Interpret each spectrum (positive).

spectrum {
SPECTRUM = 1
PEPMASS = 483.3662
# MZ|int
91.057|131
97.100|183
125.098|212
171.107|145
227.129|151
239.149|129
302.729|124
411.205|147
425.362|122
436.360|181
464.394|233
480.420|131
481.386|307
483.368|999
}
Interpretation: Tentative composition C28H51O6+. May be an in-source fragment. Much of the strong signal is not assigned to this ion. RT = 8.1 min

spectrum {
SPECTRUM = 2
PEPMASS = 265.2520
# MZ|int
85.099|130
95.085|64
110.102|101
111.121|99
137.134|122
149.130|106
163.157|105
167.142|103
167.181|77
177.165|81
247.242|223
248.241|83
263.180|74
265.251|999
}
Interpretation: C18H33O+; most likely C18H32O as [M+H]+. No structure assigned. RT = 8.0 min

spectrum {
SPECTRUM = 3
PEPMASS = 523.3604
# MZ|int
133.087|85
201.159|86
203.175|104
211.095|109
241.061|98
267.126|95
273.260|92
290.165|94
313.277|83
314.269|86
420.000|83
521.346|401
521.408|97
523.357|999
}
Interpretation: Tentative composition C28H52NaO7+. This ion alone may not settle the call. RT = 8.0 min

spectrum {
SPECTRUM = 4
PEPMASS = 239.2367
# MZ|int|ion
81.069|180|C6H9+
83.085|559|C6H11+
85.101|390|C6H13+
95.086|999|C7H11+
96.090|157|
98.082|124|
99.079|159|
99.115|243|
100.120|147|
109.101|302|C8H13+
111.120|197|
123.118|201|C9H15+
170.199|130|
239.240|258|
}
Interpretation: C16H31O+; most likely C16H32O2 as [M+H-H2O]+. No structure assigned. Likely class: Fatty Acyls. A better scan would help confirm this. (p = 0.85). RT = 7.9 min.
Chance of each structure for C16H32O2 [M+H-H2O]+: Palmitic acid, CCCCCCCCCCCCCCCC(=O)O 0.42; 2,3-dimethyltetradecanoic acid, CCCCCCCCCCCC(C)C(C)C(=O)O 0.03; other 0.55

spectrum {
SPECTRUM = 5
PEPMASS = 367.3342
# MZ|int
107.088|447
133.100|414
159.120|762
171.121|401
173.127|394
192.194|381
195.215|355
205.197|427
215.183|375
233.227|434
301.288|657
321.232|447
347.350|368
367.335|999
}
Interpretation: Tentative composition C27H43+. A better scan would help confirm this. Much of the strong signal is not assigned to this ion. RT = 8.2 min

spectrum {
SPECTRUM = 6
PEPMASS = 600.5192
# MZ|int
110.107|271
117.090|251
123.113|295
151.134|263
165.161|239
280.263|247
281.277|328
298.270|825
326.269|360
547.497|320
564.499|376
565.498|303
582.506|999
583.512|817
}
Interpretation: Tentative composition C35H70NO6+. Much of the strong signal is not assigned to this ion. RT = 8.4 min

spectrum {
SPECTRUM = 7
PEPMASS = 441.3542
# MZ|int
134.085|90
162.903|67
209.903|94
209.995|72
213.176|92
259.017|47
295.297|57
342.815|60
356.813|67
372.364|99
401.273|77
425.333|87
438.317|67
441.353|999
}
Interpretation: Tentative composition C24H50NaO5+. This ion alone may not settle the call. RT = 8.3 min

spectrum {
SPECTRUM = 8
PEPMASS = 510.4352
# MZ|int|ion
89.061|155|
127.146|43|
133.086|204|
134.090|61|
177.111|138|
211.242|62|C15H31+
221.137|60|
283.174|221|C12H27O7+
284.180|44|
343.324|43|
493.410|999|C27H57O7+
494.412|239|
495.421|43|
510.436|524|C27H60NO7+ precursor
}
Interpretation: [M+NH4]+ of C27H56O7; a weak lead is CCCCCCCCCCCCCCCOCCOCCOCCOCCOCCOCCO or something close to it. Likely class: Organooxygen compounds. (p = 0.61). RT = 7.9 min.
Chance of each structure for C27H56O7 [M+NH4]+: CCCCCCCCCCCCCCCOCCOCCOCCOCCOCCOCCO 0.61; other 0.39

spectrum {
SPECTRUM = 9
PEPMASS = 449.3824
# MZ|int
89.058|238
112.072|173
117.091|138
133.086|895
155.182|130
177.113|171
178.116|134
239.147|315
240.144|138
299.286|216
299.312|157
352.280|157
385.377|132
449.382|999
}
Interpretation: C25H53O6+; most likely C25H52O6 as [M+H]+. No structure assigned. RT = 8.0 min

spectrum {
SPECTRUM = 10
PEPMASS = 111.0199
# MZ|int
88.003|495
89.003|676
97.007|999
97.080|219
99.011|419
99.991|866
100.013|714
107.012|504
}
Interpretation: Tentative composition C2H8O3P+. A better scan would help confirm this. Much of the strong signal is not assigned to this ion. RT = 8.3 min

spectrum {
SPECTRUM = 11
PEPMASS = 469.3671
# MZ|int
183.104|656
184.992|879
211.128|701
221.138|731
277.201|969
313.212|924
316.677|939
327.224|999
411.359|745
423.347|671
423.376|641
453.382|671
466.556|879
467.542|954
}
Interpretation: No annotation. RT = 8.1 min

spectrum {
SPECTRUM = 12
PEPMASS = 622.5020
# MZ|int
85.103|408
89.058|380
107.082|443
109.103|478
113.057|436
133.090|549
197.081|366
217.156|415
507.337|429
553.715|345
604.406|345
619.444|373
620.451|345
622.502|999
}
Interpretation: Tentative composition C35H69NNaO6+. This ion alone may not settle the call. RT = 8.4 min

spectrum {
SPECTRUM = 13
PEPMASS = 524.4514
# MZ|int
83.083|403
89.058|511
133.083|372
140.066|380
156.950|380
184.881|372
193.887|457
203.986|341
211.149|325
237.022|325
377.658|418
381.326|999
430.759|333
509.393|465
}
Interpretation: Tentative composition C28H62NO7+. A better scan would help confirm this. Much of the strong signal is not assigned to this ion. RT = 8.3 min

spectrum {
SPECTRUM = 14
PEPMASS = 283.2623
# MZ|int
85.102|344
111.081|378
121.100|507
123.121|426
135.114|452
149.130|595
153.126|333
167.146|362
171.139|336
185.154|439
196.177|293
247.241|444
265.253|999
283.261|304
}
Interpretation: Ion formula C18H35O2+; adduct and structure open. RT = 8.1 min

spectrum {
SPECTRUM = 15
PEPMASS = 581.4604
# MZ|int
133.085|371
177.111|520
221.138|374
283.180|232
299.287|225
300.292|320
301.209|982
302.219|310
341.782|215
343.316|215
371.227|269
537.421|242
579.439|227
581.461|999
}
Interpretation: Tentative composition C31H65O9+. A better scan would help confirm this. Much of the strong signal is not assigned to this ion. RT = 7.9 min

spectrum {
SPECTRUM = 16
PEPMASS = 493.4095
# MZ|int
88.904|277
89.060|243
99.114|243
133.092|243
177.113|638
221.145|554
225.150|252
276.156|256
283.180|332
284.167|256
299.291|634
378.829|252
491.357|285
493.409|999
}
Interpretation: Ion formula C27H57O7+; adduct and structure open. A better scan would help confirm this. Much of the strong signal is not assigned to this ion. RT = 8.0 min

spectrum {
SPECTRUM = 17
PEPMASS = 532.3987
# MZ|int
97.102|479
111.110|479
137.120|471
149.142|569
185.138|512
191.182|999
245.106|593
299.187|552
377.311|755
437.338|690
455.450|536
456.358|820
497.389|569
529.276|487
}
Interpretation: Tentative composition C32H54NO5+. RT = 8.2 min

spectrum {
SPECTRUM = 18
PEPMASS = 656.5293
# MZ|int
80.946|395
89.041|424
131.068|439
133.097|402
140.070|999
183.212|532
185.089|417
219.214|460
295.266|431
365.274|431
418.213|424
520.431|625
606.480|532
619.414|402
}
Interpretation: Tentative composition C34H74NO10+. A better scan would help confirm this. Much of the strong signal is not assigned to this ion. RT = 8.2 min

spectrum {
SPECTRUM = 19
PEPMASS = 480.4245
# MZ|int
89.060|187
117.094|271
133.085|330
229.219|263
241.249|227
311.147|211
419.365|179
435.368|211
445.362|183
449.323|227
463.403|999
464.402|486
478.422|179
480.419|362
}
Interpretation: Ion formula C26H58NO6+; adduct and structure open. A better scan would help confirm this. Much of the strong signal is not assigned to this ion. RT = 8.3 min

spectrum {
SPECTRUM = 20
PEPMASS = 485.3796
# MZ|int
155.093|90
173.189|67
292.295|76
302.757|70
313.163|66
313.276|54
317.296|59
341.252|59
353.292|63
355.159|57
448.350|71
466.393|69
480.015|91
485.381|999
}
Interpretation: Ion formula C26H54NaO6+; adduct and structure open. This ion alone may not settle the call. RT = 8.3 min

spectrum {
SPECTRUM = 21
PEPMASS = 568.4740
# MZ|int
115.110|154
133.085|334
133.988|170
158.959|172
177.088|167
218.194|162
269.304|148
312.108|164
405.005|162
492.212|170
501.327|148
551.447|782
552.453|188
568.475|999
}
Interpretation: Ion formula C30H66NO8+; adduct and structure open. A better scan would help confirm this. Much of the strong signal is not assigned to this ion. RT = 8.2 min

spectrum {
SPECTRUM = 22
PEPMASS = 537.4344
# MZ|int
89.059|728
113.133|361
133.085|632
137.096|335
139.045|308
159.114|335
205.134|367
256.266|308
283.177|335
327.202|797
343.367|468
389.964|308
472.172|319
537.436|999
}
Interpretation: Ion formula C29H61O8+; adduct and structure open. A better scan would help confirm this. Much of the strong signal is not assigned to this ion. RT = 7.9 min

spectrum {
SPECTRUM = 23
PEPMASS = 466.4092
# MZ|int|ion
89.060|115|
113.130|25|
127.144|40|
133.086|212|
134.094|31|
177.111|67|
221.136|41|
239.149|236|C10H23O6+
299.290|47|
449.382|999|C25H53O6+
449.471|44|
450.387|290|
451.394|37|
466.409|211|C25H56NO6+ precursor
}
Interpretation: [M+NH4]+ of C25H52O6; a weak lead is CCCCCCCCCCCCCCCOCCOCCOCCOCCOCCO or something close to it. Likely class: Organooxygen compounds. (p = 0.55). RT = 7.9 min.
Chance of each structure for C25H52O6 [M+NH4]+: CCCCCCCCCCCCCCCOCCOCCOCCOCCOCCO 0.55; other 0.45

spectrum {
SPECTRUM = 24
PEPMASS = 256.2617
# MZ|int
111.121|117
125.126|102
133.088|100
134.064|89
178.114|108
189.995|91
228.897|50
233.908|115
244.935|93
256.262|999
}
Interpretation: Tentative composition C16H34NO+. A better scan would help confirm this. RT = 8.2 min

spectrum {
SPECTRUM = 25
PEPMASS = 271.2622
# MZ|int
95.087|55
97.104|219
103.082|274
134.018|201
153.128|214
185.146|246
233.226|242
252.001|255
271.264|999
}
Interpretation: Tentative composition C17H35O2+. A better scan would help confirm this. RT = 8.2 min

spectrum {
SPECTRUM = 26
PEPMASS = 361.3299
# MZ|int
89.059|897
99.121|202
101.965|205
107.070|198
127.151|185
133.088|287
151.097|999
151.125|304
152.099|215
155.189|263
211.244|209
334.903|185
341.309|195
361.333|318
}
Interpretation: C21H45O4+; most likely C21H44O4 as [M+H]+. No structure assigned. Much of the strong signal is not assigned to this ion. RT = 8.0 min

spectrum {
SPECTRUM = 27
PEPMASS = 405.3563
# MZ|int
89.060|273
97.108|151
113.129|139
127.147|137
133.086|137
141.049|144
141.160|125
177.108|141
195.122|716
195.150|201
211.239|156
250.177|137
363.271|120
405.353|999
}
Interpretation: Tentative composition C23H49O5+. A better scan would help confirm this. RT = 8.0 min

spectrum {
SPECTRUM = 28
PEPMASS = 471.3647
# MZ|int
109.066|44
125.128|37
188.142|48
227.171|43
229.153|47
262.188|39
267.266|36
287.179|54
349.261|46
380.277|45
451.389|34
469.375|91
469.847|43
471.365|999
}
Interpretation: Ion formula C25H52NaO6+; adduct and structure open. This ion alone may not settle the call. RT = 8.0 min

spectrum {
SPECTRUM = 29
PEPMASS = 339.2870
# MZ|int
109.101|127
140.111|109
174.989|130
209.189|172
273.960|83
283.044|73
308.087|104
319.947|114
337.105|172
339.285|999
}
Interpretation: Tentative composition C19H40NaO3+. This ion alone may not settle the call. RT = 8.0 min

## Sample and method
Source: Homo sapiens
MS platform: maXis
This injection: time: week 8.5; treatment: personal products resumed; method: C18 positive ESI, maXis Q-TOF; material: skin swab, Foot; clinical group: healthy
Study: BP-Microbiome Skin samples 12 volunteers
